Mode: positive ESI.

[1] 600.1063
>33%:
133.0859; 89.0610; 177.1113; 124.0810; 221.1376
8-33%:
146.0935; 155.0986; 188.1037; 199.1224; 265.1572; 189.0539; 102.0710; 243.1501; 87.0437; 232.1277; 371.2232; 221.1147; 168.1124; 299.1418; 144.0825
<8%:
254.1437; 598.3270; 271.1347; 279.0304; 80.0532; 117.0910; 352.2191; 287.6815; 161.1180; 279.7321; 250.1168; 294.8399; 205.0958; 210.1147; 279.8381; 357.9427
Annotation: Small ions: 133.0859 C6H13O3+, 117.0910 C6H13O2+, 87.0437 C4H7O2+. Commonly read as 133.0859 (polyethylene glycol unit), though other structures fit. RT = 4.0 min

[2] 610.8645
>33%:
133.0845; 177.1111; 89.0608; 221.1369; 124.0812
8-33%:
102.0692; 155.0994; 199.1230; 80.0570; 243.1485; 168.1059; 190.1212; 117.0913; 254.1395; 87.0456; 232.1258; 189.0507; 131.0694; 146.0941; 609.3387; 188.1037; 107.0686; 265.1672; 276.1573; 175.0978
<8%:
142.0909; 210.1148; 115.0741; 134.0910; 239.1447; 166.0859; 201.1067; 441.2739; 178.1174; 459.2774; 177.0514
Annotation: Small ions: 117.0913 C6H13O2+, 107.0686 C4H11O3+. RT = 4.0 min

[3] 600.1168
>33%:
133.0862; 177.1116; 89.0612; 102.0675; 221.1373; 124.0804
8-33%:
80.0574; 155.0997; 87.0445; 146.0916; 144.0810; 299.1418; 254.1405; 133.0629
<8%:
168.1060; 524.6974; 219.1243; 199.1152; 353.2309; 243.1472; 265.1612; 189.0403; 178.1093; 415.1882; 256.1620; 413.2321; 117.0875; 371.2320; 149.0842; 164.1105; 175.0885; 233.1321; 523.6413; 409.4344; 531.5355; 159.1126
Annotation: Small ions: 144.0810 C10H10N+, 87.0445 C4H7O2+. RT = 4.0 min

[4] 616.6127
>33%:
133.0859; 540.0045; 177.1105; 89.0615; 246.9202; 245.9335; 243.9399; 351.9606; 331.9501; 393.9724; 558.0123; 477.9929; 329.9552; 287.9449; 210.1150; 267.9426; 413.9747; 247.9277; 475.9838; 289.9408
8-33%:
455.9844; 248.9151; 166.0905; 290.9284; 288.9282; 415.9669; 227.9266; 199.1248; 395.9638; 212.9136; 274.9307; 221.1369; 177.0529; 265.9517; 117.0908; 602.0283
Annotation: Reads as inorganic or metal-containing ion. This scan alone may not settle the call. RT = 4.1 min

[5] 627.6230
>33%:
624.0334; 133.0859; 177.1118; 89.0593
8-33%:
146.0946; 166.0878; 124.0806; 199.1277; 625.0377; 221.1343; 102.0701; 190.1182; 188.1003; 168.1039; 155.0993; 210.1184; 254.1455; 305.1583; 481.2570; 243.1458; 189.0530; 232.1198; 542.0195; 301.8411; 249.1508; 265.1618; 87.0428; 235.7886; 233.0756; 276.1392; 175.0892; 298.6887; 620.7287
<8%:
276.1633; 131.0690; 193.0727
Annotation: Small ions: 133.0859 C6H13O3+, 89.0593 C4H9O2+, 87.0428 C4H7O2+. Commonly read as 133.0859 (polyethylene glycol unit), 89.0593 (polyethylene glycol unit), though other structures fit. RT = 4.1 min

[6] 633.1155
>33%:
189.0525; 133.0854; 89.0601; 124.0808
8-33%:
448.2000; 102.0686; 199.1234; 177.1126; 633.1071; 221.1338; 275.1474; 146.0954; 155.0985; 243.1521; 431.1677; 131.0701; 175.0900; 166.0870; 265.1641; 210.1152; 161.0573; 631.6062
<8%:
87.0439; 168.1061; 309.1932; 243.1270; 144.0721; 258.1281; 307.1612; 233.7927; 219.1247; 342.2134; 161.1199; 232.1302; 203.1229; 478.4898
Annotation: Small ions: 146.0954 C10H12N+, 131.0701 C6H11O3+, 89.0601 C4H9O2+, 87.0439 C4H7O2+. Commonly read as 89.0601 (polyethylene glycol unit), though other structures fit. RT = 4.1 min

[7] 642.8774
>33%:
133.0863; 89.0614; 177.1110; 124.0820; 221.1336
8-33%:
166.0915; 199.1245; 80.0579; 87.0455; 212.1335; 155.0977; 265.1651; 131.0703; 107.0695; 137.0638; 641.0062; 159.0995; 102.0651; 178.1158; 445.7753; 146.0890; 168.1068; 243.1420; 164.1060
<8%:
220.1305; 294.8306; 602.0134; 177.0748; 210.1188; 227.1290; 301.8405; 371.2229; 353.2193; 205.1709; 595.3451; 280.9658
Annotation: Small ions: 131.0703 C6H11O3+, 107.0695 C4H11O3+, 102.0651 C3H8N3O+. RT = 4.1 min

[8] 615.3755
>33%:
385.3081 [C26H41O2+]; 403.3186 [C26H43O3+]; 386.3157 [C26H42O2+•]
8-33%:
404.3227; 571.2678; 367.2908; 579.3538 [C32H51O9+ (2 H2O lost)]; 189.0571; 368.2981; 241.1973; 257.1893 [C18H25O+]; 175.1481 [C13H19+]; 255.2066; 421.3263 [C26H45O4+]; 141.0216; 253.1949 [C19H25+]; 323.2705 [C24H35+]; 331.9453; 580.3494; 281.2298; 561.3454; 89.0626; 295.2397 [C22H31+]; 177.1073; 612.2813; 525.1017; 213.1618 [C16H21+]; 580.8621
<8%:
119.0857 [C9H11+]; 240.1781; 282.2507; 522.2935; 562.3572; 174.9648; 239.1828; 113.0966 [C7H13O+]
Annotation: Ion C32H55O11+, likely [M+H]+ of C32H54O11; structure open. Class: Steroids and steroid derivatives. This scan alone may not settle the call. RT = 4.1 min

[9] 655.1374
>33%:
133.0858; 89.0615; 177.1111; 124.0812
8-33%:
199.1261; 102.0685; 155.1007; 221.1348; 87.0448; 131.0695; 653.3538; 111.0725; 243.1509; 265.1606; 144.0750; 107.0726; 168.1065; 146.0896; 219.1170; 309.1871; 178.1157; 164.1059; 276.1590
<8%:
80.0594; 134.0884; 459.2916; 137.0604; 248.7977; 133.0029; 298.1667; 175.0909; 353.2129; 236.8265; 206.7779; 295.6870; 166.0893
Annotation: Small ions: 144.0750 C5H10N3O2+, 133.0858 C6H13O3+. Commonly read as 133.0858 (polyethylene glycol unit), though other structures fit. RT = 4.1 min

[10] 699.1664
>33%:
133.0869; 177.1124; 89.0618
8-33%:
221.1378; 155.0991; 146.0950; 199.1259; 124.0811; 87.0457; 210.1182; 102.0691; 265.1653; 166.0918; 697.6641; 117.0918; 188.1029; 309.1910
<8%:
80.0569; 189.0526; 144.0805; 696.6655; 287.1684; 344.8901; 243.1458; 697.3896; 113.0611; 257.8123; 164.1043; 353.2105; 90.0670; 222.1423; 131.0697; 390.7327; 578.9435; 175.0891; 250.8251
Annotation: Small ions: 146.0950 C10H12N+, 144.0805 C10H10N+. RT = 4.1 min

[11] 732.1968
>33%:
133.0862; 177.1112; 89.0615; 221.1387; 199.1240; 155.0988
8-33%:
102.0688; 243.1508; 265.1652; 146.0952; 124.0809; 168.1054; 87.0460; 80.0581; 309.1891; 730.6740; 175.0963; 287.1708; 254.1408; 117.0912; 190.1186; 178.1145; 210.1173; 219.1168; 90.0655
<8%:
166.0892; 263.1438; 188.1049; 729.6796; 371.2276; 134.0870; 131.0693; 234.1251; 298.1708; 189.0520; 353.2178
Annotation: Small ions: 146.0952 C10H12N+, 117.0912 C6H13O2+. RT = 4.2 min

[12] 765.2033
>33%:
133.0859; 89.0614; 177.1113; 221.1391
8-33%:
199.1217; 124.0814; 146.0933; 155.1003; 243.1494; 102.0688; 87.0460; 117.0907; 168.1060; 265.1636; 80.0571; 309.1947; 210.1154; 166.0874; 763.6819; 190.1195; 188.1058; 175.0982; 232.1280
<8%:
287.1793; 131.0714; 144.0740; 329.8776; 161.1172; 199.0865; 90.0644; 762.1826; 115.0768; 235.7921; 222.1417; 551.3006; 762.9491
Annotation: Small ions: 161.1172 C8H17O3+, 133.0859 C6H13O3+. Commonly read as 133.0859 (polyethylene glycol unit), though other structures fit. RT = 4.2 min

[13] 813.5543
>33%:
353.2474 [C24H33O2+]; 389.2683 [C24H37O4+]; 371.2572 [C24H35O3+]; 335.2367 [C24H31O+]
8-33%:
133.0859; 813.5573; 89.0615; 390.2721; 354.2495; 809.4705; 177.1114; 809.7125; 271.1687 [C18H23O2+]; 372.2609; 245.1524 [C16H21O2+]; 221.1368; 407.2800 [C24H39O5+]; 317.2252 [C24H29+]; 809.9637; 124.0805; 87.0462
<8%:
336.2422; 166.0859; 391.2775; 285.1833 [C19H25O2+]; 235.1436; 253.1579 [C18H21O+]; 155.0998; 265.1610; 117.0931; 199.1240; 168.1060; 102.0689; 297.1822 [C20H25O2+]; 175.0932; 227.1421 [C16H19O+]
Annotation: Composition C48H77O10+; not identified further. This scan alone may not settle the call. RT = 4.2 min

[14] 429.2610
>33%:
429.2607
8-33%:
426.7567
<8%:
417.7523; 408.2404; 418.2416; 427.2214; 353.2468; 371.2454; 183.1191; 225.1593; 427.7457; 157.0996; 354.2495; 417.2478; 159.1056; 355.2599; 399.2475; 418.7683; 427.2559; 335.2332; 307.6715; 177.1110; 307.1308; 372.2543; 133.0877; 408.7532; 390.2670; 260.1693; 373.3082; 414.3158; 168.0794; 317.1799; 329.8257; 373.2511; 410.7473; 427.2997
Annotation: Ion formula probably C24H38NaO5+. This scan alone may not settle the call. RT = 4.2 min

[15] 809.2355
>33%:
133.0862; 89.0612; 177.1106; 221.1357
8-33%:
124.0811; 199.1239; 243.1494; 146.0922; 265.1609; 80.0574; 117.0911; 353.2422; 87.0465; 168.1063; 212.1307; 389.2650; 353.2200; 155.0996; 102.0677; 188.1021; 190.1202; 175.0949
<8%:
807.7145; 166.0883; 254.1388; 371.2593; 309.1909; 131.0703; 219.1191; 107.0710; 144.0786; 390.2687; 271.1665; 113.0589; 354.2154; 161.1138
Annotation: Small ions: 131.0703 C6H11O3+, 117.0911 C6H13O2+. RT = 4.2 min

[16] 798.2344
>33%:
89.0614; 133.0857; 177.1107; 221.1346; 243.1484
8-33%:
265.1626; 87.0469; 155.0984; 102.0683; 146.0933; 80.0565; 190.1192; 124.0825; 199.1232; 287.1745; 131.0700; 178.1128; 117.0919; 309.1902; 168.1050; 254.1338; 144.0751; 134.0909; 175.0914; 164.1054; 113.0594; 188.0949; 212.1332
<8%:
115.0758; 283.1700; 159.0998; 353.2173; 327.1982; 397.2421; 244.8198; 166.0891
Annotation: Small ions: 144.0751 C5H10N3O2+, 133.0857 C6H13O3+, 115.0758 C6H11O2+. Commonly read as 133.0857 (polyethylene glycol unit), though other structures fit. RT = 4.2 min

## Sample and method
Species: Homo sapiens
Mass spectrometer: impact
Study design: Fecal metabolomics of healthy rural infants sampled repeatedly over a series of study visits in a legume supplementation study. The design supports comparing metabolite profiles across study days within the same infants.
Run details: clinical group: healthy; extract: ethanol-water (9:1); method: C18 reverse phase, ESI positive, Maxis Impact HD; material: feces; time: day 2
Project: Malawi Legume Study
